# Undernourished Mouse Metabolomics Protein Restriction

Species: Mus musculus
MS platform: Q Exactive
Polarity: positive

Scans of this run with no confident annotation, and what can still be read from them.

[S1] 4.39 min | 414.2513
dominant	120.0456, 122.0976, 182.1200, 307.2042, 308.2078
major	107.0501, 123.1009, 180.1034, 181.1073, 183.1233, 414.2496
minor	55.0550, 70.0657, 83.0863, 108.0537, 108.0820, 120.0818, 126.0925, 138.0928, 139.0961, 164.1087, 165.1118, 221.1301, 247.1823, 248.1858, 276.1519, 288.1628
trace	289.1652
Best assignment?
Fragments with one fitting formula: 122.0976 C8H12N+, 108.0820 C7H10N+, 83.0863 C6H11+, 70.0657 C4H8N+, 55.0550 C4H7+. Formula: undetermined. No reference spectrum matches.

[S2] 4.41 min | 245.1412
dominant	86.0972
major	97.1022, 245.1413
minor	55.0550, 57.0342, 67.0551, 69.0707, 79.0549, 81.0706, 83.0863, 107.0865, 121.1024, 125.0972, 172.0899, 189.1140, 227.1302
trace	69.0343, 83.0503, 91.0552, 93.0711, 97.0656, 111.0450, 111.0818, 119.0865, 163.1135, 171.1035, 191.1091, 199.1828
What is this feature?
Precursor loses H2O to 227.1302. Candidate ion formulas, none certain: C13H17N4O+ (score 0.61, explains 94%). If right, neutral C13H16N4O, [M+H]+. Under C13H17N4O+: fragments: 227.1302 C13H15N4+, 189.1140 C10H13N4+, 163.1135 C11H15O+, 125.0972 C8H13O+, 121.1024 C9H13+, 107.0865 C8H11+, 97.1022 C7H13+, 86.0972 C5H12N+, 83.0863 C6H11+, 81.0706 C6H9+, 79.0549 C6H7+, 69.0707 C5H9+, 67.0551 C5H7+, 57.0342 C3H5O+, 55.0550 C4H7+. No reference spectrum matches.

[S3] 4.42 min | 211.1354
dominant	97.0658 [C6H9O+ (C6H10O2 lost)]
major	55.0186 [C3H3O+ (C9H16O2 lost)], 211.1347 [precursor]
minor	55.0550 [C4H7+ (C8H12O3 lost)], 67.0549 [C5H7+ (C7H12O3 lost)], 79.0551 [C6H7+ (C6H12O3 lost)], 81.0342 [C5H5O+ (C7H14O2 lost)], 81.0706 [C6H9+ (C6H10O3 lost)], 83.0499 [C5H7O+ (C7H12O2 lost)], 83.0864 [C6H11+ (C6H8O3 lost)], 91.0552 [C7H7+ (C5H12O3 lost)], 93.0707 [C7H9+ (C5H10O3 lost)], 95.0502 [C6H7O+ (C6H12O2 lost)], 95.0867 [C7H11+ (C5H8O3 lost)], 105.0708 [C8H9+ (C4H10O3 lost)], 107.0867 [C8H11+ (C4H8O3 lost)], 109.0659 [C7H9O+ (C5H10O2 lost)], 119.0865 [C9H11+ (C3H8O3 lost)], 121.1026 [C9H13+ (C3H6O3 lost)], 123.0818 [C8H11O+ (C4H8O2 lost)], 124.0776, 125.0801, 133.1021 [C10H13+ (C2H6O3 lost)], 151.1131 [C10H15O+ (C2H4O2 lost)], 153.0567 [C8H9O3+ (C4H10 lost)], 175.1133 [C12H15O+ (2 H2O lost)], 191.8486, 193.1247 [C12H17O2+ (H2O lost)]
Which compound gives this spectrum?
The ion is C12H19O3+. This scan alone may not settle the call.

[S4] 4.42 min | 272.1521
dominant	111.0451 [C6H7O2+ (C7H15NO3 lost)]
major	167.1082 [C10H15O2+ (C3H7NO3 lost)], 209.1194 [C12H17O3+ (CH5NO2 lost)], 255.1249 [C13H19O5+ (NH3 lost)]
minor	67.0549 [C5H7+], 81.0706 [C6H9+ (C7H13NO5 lost)], 109.0660 [C7H9O+ (C6H13NO4 lost)], 121.1024 [C9H13+ (C4H9NO5 lost)], 123.0815 [C8H11O+ (C5H11NO4 lost)], 123.1181 [C9H15+ (C4H7NO5 lost)], 139.1131 [C9H15O+ (C4H7NO4 lost)], 149.0977 [C10H13O+ (C3H9NO4 lost)], 173.0971 [C12H13O+ (CH9NO4 lost)], 177.0933 [C11H13O2+ (C2H9NO3 lost)], 191.1089 [C12H15O2+ (CH7NO3 lost)], 219.1038 [C13H15O3+ (2 H2O + NH3 lost)], 237.1148 [C13H17O4+ (H2O + NH3 lost)]
trace	67.9987, 93.0708, 97.0658 [C6H9O+ (C7H13NO4 lost)], 107.0866 [C8H11+ (C5H11NO5 lost)], 119.0867, 120.0898, 179.0721 [C10H11O3+ (C3H11NO2 lost)], 201.0934 [C13H13O2+ (H9NO3 lost)], 269.2156
What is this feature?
Ion formula probably C13H22NO5+. This scan alone may not settle the call.

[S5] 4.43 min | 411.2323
dominant	180.1036 [C10H14NO2+]
minor	107.0502 [C7H7O+], 138.0927 [C8H12NO+], 274.1459 [C16H20NO3+ (C8H11NO lost)], 305.1887
trace	108.0819, 120.0820, 162.0930, 168.1035 [C9H14NO2+], 411.2323 [precursor]
Identity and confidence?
C24H31N2O4+; most likely C24H30N2O4 as [M+H]+. No structure assigned. This scan alone may not settle the call.

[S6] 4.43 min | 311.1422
dominant	130.0664 [C9H8N+ (C9H11NO3 lost)], 294.1152 [C18H16NO3+ (NH3 lost)]
major	107.0502 [C7H7O+], 234.0933 [C16H12NO+ (C2H7NO2 lost)]
minor	79.0550 [C6H7+], 146.0615 [C9H8NO+ (C9H11NO2 lost)], 188.0729 [C11H10NO2+ (C7H9NO lost)], 206.0983 [C15H12N+ (C3H7NO3 lost)], 222.0942 [C15H12NO+ (C3H7NO2 lost)], 248.1088 [C17H14NO+ (CH5NO2 lost)]
trace	67.0549, 69.0707, 71.0863, 81.0707 [C6H9+], 91.0552, 93.0706, 97.0650, 97.1012, 144.0820 [C10H10N+ (C8H9NO3 lost)], 158.0618 [C10H8NO+ (C8H11NO2 lost)], 170.0616 [C11H8NO+ (C7H11NO2 lost)], 200.0726 [C12H10NO2+ (C6H9NO lost)], 236.1080, 251.8632, 275.1310, 311.1410 [precursor]
Identity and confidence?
C18H19N2O3+; most likely C18H18N2O3 as [M+H]+. No structure assigned. This scan alone may not settle the call.

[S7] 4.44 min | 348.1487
dominant	285.1149 [C17H17O4+ (CH5NO2 lost)]
major	107.0502 [C7H7O+], 267.1031 [C17H15O3+ (CH7NO3 lost)]
minor	55.0551 [C4H7+], 79.0547 [C6H7+], 81.0706 [C6H9+], 91.0551 [C7H7+], 93.0707 [C7H9+], 95.0500 [C6H7O+], 95.0613, 95.0865 [C7H11+], 97.0657 [C6H9O+], 107.0867 [C8H11+], 109.0657 [C7H9O+], 119.0865 [C9H11+], 121.1020 [C9H13+], 123.0817 [C8H11O+], 133.1028 [C10H13+], 161.0978 [C11H13O+ (C7H9NO5 lost)], 163.1134 [C11H15O+ (C7H7NO5 lost)], 169.0878 [C9H13O3+ (C9H9NO3 lost)], 189.0566 [C11H9O3+ (C7H13NO3 lost)], 207.0819 [C15H11O+ (C3H11NO5 lost)], 221.0981 [C16H13O+ (C2H9NO5 lost)], 225.0929 [C15H13O2+ (C3H9NO4 lost)], 249.0931 [C17H13O2+ (CH9NO4 lost)], 295.0994 [C18H15O4+ (2 H2O + NH3 lost)], 348.1491
Best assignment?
Ion formula probably C18H22NO6+. This scan alone may not settle the call.

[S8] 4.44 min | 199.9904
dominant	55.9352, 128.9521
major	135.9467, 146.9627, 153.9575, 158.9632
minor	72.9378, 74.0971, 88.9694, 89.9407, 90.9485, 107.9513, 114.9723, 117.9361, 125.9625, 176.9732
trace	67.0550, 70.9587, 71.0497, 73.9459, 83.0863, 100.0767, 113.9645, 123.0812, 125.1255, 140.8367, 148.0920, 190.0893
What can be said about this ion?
Likely inorganic or metal-containing ion.

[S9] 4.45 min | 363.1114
dominant	149.0613 [C9H9O2+], 151.0406 [C8H7O3+]
major	79.0549 [C6H7+], 81.0707 [C6H9+], 121.0661 [C8H9O+], 137.0610 [C8H9O2+], 167.0720 [C9H11O3+ (C9H8O5 lost)], 178.0643
minor	55.0550 [C4H7+], 67.0549 [C5H7+], 69.0704 [C5H9+], 91.0552 [C7H7+], 93.0709 [C7H9+], 95.0502 [C6H7O+], 95.0864 [C7H11+], 97.0658 [C6H9O+], 107.0502 [C7H7O+], 107.0863 [C8H11+], 121.1024 [C9H13+], 123.0453 [C7H7O2+], 123.0822 [C8H11O+], 133.1019 [C10H13+], 135.0457 [C8H7O2+], 151.0519, 153.0562 [C8H9O3+], 177.0561 [C10H9O3+ (C8H10O5 lost)], 196.0750, 291.1968
Annotation?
C18H19O8+; most likely C18H18O8 as [M+H]+. No structure assigned. This scan alone may not settle the call.
Possible structures for C18H18O8 [M+H]+ (probability): COc1cc(C(=O)C(CO)Oc2ccc(C(=O)O)cc2OC)ccc1O (in silico): 17% | not listed: 83%

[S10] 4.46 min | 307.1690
dominant	136.0771 [C8H10NO+ (C8H13NO3 lost)], 164.0722 [C9H10NO2+ (C7H13NO2 lost)]
major	124.0770 [C7H10NO+ (C9H13NO3 lost)], 138.0927 [C8H12NO+ (C8H11NO3 lost)], 182.0830 [C9H12NO3+ (C7H11NO lost)]
minor	126.0926 [C7H12NO+ (C9H11NO3 lost)], 152.0722 [C8H10NO2+ (C8H13NO2 lost)], 166.0879 [C9H12NO2+ (C7H11NO2 lost)], 184.0988 [C9H14NO3+ (C7H9NO lost)], 289.1573 [C16H21N2O3+ (H2O lost)]
trace	67.0549, 69.0708, 79.0549, 81.0708 [C6H9+], 91.0552, 93.0708, 95.0864, 96.0817 [C6H10N+], 105.0708, 109.0664, 119.0869, 121.0659, 122.0615, 159.0819, 170.0833, 182.1191, 289.1849, 307.1660 [precursor]
Identity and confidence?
Ion formula probably C16H23N2O4+.

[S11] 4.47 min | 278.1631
dominant	161.0976 [C11H13O+ (CH11NO5 lost)], 197.1192 [C11H17O3+ (CH7NO3 lost)], 215.1300 [C11H19O4+ (CH5NO2 lost)], 225.1144 [C12H17O4+ (2 H2O + NH3 lost)]
major	71.0134 [C3H3O2+], 97.0659 [C6H9O+ (C6H15NO5 lost)], 115.0765 [C6H11O2+ (C6H13NO4 lost)], 133.1028 [C10H13+ (C2H11NO6 lost)], 179.1084 [C11H15O2+ (CH9NO4 lost)], 189.0930 [C12H13O2+ (H11NO4 lost)], 207.1039 [C12H15O3+ (H9NO3 lost)], 243.1249 [C12H19O5+ (H2O + NH3 lost)]
minor	55.0550 [C4H7+], 67.0550 [C5H7+], 79.0549 [C6H7+ (C6H17NO6 lost)], 81.0706 [C6H9+ (C6H15NO6 lost)], 91.0550 [C7H7+ (C5H17NO6 lost)], 93.0708 [C7H9+ (C5H15NO6 lost)], 97.1020 [C7H13+ (C5H11NO6 lost)], 105.0707 [C8H9+ (C4H15NO6 lost)], 107.0499 [C7H7O+ (C5H17NO5 lost)], 109.0297 [C6H5O2+ (C6H19NO4 lost)], 109.1023 [C8H13+ (C4H11NO6 lost)], 125.0976 [C8H13O+ (C4H11NO5 lost)], 127.1129 [C8H15O+ (C4H9NO5 lost)], 151.1139 [C10H15O+ (C2H9NO5 lost)], 153.0922 [C9H13O2+ (C3H11NO4 lost)], 189.1136 [C9H17O4+ (C3H7NO2 lost)]
Annotation?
C12H24NO6+; most likely C12H20O6 as [M+NH4]+. No structure assigned. This scan alone may not settle the call.
Possible structures for C12H20O6 [M+NH4]+ (probability): O=C(O)CCCCCCCC(=O)CC(O)C(=O)O (in silico): 11% | 8-[(2S,4S)-2,4-dihydroxy-3-oxooxolan-2-yl]octanoic acid, O=C(O)CCCCCCCC1(O)OCC(O)C1=O: 7% | not listed: 82%

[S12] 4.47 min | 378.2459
dominant	72.0815, 86.0972, 120.0819, 163.0405 [C9H7O3+]
major	181.0515 [C9H9O4+ (C9H27NO3 lost)], 185.1669, 213.1618 [C16H21+ (C2H15NO7 lost)], 219.1525
minor	55.0550 [C4H7+], 67.0550 [C5H7+], 79.0549 [C6H7+], 81.0707 [C6H9+], 83.0498 [C5H7O+], 91.0551 [C7H7+], 95.0502 [C6H7O+], 95.0863 [C7H11+], 97.0659 [C6H9O+], 107.0500 [C7H7O+], 123.0817 [C8H11O+], 130.0663, 135.0457 [C8H7O2+], 147.0454 [C9H7O2+], 174.0566 [C10H8NO2+], 188.0727 [C11H10NO2+ (C7H26O5 lost)], 189.0566 [C11H9O3+ (C7H27NO4 lost)], 247.1463, 307.1925 [C18H27O4+ (H9NO3 lost)], 343.0841
Identity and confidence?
Ion formula probably C18H36NO7+. This scan alone may not settle the call.

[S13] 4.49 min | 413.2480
dominant	122.0975 [C8H12N+], 182.1193 [C10H16NO2+], 307.2042
minor	83.0863 [C6H11+], 107.0502 [C7H7O+], 126.0925 [C7H12NO+], 164.1086 [C10H14NO+], 247.1823 [C15H23N2O+ (C9H10O3 lost)], 288.1618 [C17H22NO3+ (C7H11NO lost)]
trace	55.0551 [C4H7+], 108.0819, 180.1036, 181.1111, 289.1942, 413.2463 [precursor]
Best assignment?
Ion formula probably C24H33N2O4+.

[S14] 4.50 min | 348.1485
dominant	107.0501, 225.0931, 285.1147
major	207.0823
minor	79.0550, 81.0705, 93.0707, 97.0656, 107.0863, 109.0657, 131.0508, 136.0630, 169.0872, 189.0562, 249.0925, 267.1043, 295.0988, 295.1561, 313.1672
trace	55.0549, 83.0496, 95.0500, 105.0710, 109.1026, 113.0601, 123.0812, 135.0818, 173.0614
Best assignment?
Fragments with one fitting formula: 107.0863 C8H11+, 93.0707 C7H9+, 81.0705 C6H9+, 79.0550 C6H7+. Candidate ion formulas, none certain: C15H26NO6S+ (score 0.32, explains 91%); C18H23ClN3O2+ (score 0.18, explains 94%). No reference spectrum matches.

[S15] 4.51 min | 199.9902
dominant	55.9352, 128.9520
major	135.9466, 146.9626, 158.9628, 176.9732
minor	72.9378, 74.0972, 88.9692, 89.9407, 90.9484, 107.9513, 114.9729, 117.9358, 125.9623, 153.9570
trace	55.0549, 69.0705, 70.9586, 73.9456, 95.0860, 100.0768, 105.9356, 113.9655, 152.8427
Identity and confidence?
Likely inorganic or metal-containing ion.

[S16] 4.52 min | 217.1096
dominant	111.0451 [C6H7O2+ (C4H10O3 lost)], 155.0717 [C8H11O3+ (C2H6O2 lost)], 173.0826 [C8H13O4+ (C2H4O lost)], 217.1089 [precursor]
major	55.0550 [C4H7+ (C6H10O5 lost)], 83.0499 [C5H7O+ (C5H10O4 lost)], 89.0606 [C4H9O2+ (C6H8O3 lost)], 101.0607 [C5H9O2+ (C5H8O3 lost)]
minor	79.0550 [C6H7+ (C4H10O5 lost)], 79.0813, 91.0825, 129.0559 [C6H9O3+ (C4H8O2 lost)], 199.0987 [C10H15O4+ (H2O lost)]
Identity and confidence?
[M+H]+ of C10H16O5; best candidate, uncertain: Lactone G (AA-DEG), O=C1CCCCC(=O)OCCOCCO1. This scan alone may not settle the call.
Possible structures for C10H16O5 [M+H]+ (probability): Lactone G (AA-DEG), O=C1CCCCC(=O)OCCOCCO1: 52% | not listed: 48%

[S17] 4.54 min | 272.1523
dominant	111.0452 [C6H7O2+ (C7H15NO3 lost)]
major	167.1084 [C10H15O2+ (C3H7NO3 lost)], 255.1251 [C13H19O5+ (NH3 lost)]
minor	81.0707 [C6H9+ (C7H13NO5 lost)], 109.0660 [C7H9O+ (C6H13NO4 lost)], 121.1026 [C9H13+ (C4H9NO5 lost)], 123.1180 [C9H15+ (C4H7NO5 lost)], 139.1131 [C9H15O+ (C4H7NO4 lost)], 145.1029 [C11H13+ (C2H9NO5 lost)], 149.0977 [C10H13O+ (C3H9NO4 lost)], 191.1084 [C12H15O2+ (CH7NO3 lost)], 209.1197 [C12H17O3+ (CH5NO2 lost)], 219.1041 [C13H15O3+ (2 H2O + NH3 lost)], 237.1143 [C13H17O4+ (H2O + NH3 lost)]
trace	95.0866 [C7H11+ (C6H11NO5 lost)], 105.0711, 115.0398, 127.0768 [C7H11O2+ (C6H11NO3 lost)], 145.0870, 173.0979 [C12H13O+ (CH9NO4 lost)], 198.0929, 212.1091, 213.1164, 272.1530
Best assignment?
Ion formula probably C13H22NO5+. This scan alone may not settle the call.

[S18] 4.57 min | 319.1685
dominant	148.0771 [C9H10NO+ (C8H13NO3 lost)], 166.0879 [C9H12NO2+ (C8H11NO2 lost)]
major	194.0833 [C10H12NO3+ (C7H11NO lost)], 273.1623 [C16H21N2O2+ (CH2O2 lost)], 301.1569 [C17H21N2O3+ (H2O lost)]
minor	81.0706 [C6H9+], 106.0665 [C7H8N+], 124.0770 [C7H10NO+ (C10H13NO3 lost)], 132.0823 [C9H10N+ (C8H13NO4 lost)], 134.0614 [C8H8NO+ (C9H15NO3 lost)], 135.0692, 136.0771 [C8H10NO+ (C9H13NO3 lost)], 291.1728 [C16H23N2O3+ (CO lost)], 319.1682 [precursor]
trace	67.0550, 69.0708, 79.0548 [C6H7+], 93.0708 [C7H9+], 95.0498, 95.0869, 97.0657, 105.0709, 108.0815, 120.0820 [C8H10N+ (C9H13NO4 lost)], 138.0928, 141.1289, 149.0849, 176.0729 [C10H10NO2+ (C7H13NO2 lost)]
Annotation?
Ion formula probably C17H23N2O4+. This scan alone may not settle the call.
Possible structures for C17H22N2O4 [M+H]+ (probability): CCc1c(Cc2[nH]c(C(=O)O)c(C)c2CC)[nH]c(C(=O)O)c1C: 13% | not listed: 87%

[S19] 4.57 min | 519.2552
dominant	288.1256 [C16H18NO4+]
major	138.0928 [C8H12NO+], 272.1309, 382.1675 [C22H24NO5+ (C8H11NO lost)]
minor	107.0503 [C7H7O+], 120.0819 [C8H10N+], 123.0453 [C7H7O2+], 134.0977 [C9H12N+], 154.0878 [C8H12NO2+], 179.0957, 260.1299 [C15H18NO3+], 519.2544 [precursor]
trace	93.0707, 94.0658 [C6H8N+], 107.0865, 136.0771, 162.0923, 166.0876, 200.1078, 212.1101, 216.1038, 228.1050, 270.1150, 276.1269, 395.2009, 405.4766, 413.2126, 423.0058
What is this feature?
Ion formula probably C30H35N2O6+.
